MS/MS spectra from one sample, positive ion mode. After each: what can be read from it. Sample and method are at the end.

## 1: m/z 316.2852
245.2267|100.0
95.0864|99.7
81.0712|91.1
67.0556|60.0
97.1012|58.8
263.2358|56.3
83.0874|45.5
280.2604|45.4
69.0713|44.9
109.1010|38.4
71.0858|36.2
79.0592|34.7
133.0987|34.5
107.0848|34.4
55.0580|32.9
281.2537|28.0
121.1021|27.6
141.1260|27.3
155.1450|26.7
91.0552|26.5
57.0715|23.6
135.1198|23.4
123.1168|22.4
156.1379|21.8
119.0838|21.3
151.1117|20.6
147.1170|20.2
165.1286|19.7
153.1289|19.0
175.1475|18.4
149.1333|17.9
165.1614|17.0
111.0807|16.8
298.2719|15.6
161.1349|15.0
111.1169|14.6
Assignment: Tentative composition C18H38NO3+. This scan alone may not settle the call. Elutes at 6.4 min.
Peak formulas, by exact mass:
- 71.0858 = C5H11+
- 91.0552 = C7H7+
- 95.0864 = C7H11+
- 97.1012 = C7H13+
- 107.0848 = C8H11+
- 109.1010 = C8H13+
- 111.0807 = C7H11O+
- 111.1169 = C8H15+
- 121.1021 = C9H13+
- 123.1168 = C9H15+
- 147.1170 = C11H15+
- 149.1333 = C11H17+
- 151.1117 = C10H15O+
- 156.1379 = C9H18NO+
- 165.1286 = C11H17O+
- 245.2267 = C18H29+ (H9NO3 lost)
- 263.2358 = C18H31O+ (2 H2O + NH3 lost)
Possible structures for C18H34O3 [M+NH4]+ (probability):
- 10-Oxooctadecanoic acid, CCCCCCCCC(=O)CCCCCCCCC(=O)O 5%
- 8-oxo-octadecanoic acid, CCCCCCCCCCC(=O)CCCCCCC(=O)O 3%
- other 92%

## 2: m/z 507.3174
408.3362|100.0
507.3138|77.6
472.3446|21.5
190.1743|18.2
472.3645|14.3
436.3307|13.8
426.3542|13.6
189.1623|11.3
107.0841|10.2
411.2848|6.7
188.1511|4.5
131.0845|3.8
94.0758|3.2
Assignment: Tentative composition C24H44N4NaO6+. This ion alone may not settle the call. Much of the strong signal is not assigned to this ion. Elutes at 6.4 min.

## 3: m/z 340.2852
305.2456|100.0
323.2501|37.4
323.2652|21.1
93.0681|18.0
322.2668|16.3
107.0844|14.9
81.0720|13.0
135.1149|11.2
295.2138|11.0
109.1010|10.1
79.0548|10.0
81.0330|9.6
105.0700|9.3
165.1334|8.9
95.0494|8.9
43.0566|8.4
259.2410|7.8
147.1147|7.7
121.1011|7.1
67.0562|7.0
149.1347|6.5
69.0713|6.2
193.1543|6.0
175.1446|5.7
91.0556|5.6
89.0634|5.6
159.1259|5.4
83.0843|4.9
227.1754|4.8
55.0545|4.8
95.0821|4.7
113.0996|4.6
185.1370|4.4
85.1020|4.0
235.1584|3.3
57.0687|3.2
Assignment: Composition C20H38NO3+; not identified further. This scan alone may not settle the call. Elutes at 6.3 min.

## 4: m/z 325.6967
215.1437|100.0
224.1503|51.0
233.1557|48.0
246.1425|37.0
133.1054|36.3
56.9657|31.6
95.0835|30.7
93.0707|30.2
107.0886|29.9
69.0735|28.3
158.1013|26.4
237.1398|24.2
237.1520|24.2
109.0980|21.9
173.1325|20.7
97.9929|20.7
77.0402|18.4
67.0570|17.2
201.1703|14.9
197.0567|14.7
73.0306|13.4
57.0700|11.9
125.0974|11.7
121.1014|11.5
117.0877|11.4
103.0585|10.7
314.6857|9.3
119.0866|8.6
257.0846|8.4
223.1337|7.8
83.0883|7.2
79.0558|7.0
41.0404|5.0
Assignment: Fragments with one fitting formula: 121.1014 C9H13+, 119.0866 C9H11+, 93.0707 C7H9+, 57.0700 C4H9+. Elutes at 6.3 min.

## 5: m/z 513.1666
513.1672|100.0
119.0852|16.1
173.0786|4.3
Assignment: Tentatively c1ccc(OCC2CO2)c(Cc2ccc(OCC3CO3)c(Cc3ccc(OCC4CO4)cc3)c2)c1 or a related isomer (C29H30O6, [M+K]+). This ion alone may not settle the call. Elutes at 6.3 min.
Peak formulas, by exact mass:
- 119.0852 = C9H11+
- 513.1672 = C29H30KO6+ precursor

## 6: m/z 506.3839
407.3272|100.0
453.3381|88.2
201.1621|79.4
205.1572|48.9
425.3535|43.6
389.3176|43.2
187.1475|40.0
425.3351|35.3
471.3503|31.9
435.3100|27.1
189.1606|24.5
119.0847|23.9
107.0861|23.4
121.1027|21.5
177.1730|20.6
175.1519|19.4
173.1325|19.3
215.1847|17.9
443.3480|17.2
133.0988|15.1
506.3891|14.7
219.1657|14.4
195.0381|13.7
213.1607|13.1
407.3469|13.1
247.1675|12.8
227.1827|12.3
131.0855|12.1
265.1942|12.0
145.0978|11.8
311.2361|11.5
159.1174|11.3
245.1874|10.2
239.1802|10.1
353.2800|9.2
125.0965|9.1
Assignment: Composition C30H52NO5+; not identified further. This scan alone may not settle the call. Elutes at 6.3 min.

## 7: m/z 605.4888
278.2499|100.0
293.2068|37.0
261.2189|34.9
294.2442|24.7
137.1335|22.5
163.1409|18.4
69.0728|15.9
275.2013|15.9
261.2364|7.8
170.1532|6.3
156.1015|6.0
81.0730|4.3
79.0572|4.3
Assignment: Fragments with one fitting formula: 137.1335 C10H17+. Candidate ion formulas, none certain: C36H65N2O5+ (73% of fragment height). Elutes at 6.3 min.

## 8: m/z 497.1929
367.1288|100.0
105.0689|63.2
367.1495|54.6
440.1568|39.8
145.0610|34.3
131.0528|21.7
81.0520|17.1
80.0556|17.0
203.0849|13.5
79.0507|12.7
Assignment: Candidate ion formulas, none certain: C27H33N2O3S2+ (86% of fragment height). Elutes at 6.3 min.

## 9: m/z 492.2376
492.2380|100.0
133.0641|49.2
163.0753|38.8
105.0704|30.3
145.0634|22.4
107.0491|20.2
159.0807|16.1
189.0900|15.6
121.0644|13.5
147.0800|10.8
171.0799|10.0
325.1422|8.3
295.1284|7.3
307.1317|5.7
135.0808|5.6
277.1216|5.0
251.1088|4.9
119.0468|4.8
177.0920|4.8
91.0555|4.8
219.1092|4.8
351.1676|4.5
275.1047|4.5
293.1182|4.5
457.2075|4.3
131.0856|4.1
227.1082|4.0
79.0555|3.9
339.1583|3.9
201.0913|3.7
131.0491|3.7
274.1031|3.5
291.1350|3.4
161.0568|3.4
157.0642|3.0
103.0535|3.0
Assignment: Ion C29H34NO6+, likely [M+NH4]+ of C29H30O6; structure open. Elutes at 6.3 min.
Peak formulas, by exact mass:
- 103.0535 = C8H7+
- 105.0704 = C8H9+
- 107.0491 = C7H7O+
- 121.0644 = C8H9O+
- 131.0491 = C9H7O+
- 131.0856 = C10H11+
- 133.0641 = C9H9O+
- 135.0808 = C9H11O+
- 147.0800 = C10H11O+
- 157.0642 = C11H9O+
- 159.0807 = C11H11O+
- 163.0753 = C10H11O2+
- 171.0799 = C12H11O+
- 177.0920 = C11H13O2+
- 189.0900 = C12H13O2+
- 201.0913 = C13H13O2+
- 227.1082 = C15H15O2+
- 277.1216 = C19H17O2+
- 293.1182 = C19H17O3+
- 307.1317 = C20H19O3+
- 325.1422 = C20H21O4+
- 339.1583 = C21H23O4+
- 492.2380 = C29H34NO6+ precursor
Possible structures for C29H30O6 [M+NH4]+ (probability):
- c1ccc(OCC2CO2)c(Cc2cccc(Cc3ccccc3OCC3CO3)c2OCC2CO2)c1 9%
- CC(c1ccc(OCC2CO2)cc1)(c1ccc(OCC2CO2)cc1)c1ccc(OCC2CO2)cc1 6%
- c1cc(OCC2CO2)ccc1Cc1ccc(Cc2ccc(OCC3CO3)cc2)c(OCC2CO2)c1 4%
- other 81%

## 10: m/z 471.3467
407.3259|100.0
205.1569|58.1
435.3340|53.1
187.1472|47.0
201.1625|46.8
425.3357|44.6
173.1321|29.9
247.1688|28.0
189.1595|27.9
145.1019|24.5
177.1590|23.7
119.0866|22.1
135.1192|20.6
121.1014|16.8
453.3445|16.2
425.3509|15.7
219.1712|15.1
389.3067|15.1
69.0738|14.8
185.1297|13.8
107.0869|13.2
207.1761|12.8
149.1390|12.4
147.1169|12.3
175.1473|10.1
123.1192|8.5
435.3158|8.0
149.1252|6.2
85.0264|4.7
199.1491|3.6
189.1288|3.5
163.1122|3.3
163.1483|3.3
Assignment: Fragments with one fitting formula: 173.1321 C13H17+, 149.1390 C5H17N4O+, 147.1169 C11H15+, 145.1019 C11H13+, 121.1014 C9H13+, 119.0866 C9H11+. Elutes at 6.3 min.

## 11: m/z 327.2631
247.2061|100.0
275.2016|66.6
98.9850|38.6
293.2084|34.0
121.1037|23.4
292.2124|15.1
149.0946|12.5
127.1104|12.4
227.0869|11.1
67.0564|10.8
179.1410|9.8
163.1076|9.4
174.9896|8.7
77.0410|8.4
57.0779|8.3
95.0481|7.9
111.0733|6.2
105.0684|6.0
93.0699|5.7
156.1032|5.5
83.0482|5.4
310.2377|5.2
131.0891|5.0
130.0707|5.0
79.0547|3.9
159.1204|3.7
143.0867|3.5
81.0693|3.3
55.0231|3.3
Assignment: Fragments with one fitting formula: 163.1076 C6H15N2O3+, 93.0699 C7H9+. Elutes at 6.3 min.

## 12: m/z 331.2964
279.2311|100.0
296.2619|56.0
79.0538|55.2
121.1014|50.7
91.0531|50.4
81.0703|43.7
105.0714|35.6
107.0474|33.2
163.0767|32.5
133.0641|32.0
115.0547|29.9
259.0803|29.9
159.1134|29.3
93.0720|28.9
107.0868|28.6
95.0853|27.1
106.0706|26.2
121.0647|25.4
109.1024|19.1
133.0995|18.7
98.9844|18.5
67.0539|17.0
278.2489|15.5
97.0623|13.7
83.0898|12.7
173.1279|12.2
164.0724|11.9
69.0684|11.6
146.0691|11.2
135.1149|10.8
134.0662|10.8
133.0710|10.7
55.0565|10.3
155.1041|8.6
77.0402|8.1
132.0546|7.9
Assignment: Tentative composition C18H39N2O3+. This ion alone may not settle the call. Elutes at 6.3 min.

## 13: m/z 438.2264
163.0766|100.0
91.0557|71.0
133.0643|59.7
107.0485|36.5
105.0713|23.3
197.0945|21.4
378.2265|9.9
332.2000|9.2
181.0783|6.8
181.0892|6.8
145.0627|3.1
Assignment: Tentative composition C26H32NO5+. Elutes at 6.3 min.
Peak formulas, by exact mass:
- 107.0485 = C7H7O+
- 133.0643 = C9H9O+
- 163.0766 = C10H11O2+
- 332.2000 = C23H26NO+

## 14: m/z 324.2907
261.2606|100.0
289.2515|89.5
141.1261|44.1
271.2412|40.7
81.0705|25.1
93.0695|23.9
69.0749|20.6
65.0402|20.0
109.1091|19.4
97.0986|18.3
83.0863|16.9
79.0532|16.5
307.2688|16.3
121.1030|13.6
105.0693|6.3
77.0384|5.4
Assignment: Tentative composition C20H38NO2+. This scan alone may not settle the call. Elutes at 6.4 min.

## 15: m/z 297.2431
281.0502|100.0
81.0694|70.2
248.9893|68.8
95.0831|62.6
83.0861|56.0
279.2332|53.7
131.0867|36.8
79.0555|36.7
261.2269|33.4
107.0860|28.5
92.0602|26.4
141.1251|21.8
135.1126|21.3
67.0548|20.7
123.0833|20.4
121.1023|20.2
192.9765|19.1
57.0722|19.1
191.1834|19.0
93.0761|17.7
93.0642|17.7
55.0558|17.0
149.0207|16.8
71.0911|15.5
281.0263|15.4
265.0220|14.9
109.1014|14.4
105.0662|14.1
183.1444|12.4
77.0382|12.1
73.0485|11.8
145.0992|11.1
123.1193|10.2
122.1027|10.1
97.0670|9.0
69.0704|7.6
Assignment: Composition C18H33O3+; not identified further. Much of the strong signal is not assigned to this ion. Elutes at 6.4 min.

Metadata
Source given for the study: unidentified soil organisms
Instrument: TripleTOF 5600
Study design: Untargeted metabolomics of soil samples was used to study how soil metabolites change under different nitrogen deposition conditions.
Material: soil
Method: positive mode, TripleTOF 5600
Project: Nitrogen deposition soil samples
MassIVE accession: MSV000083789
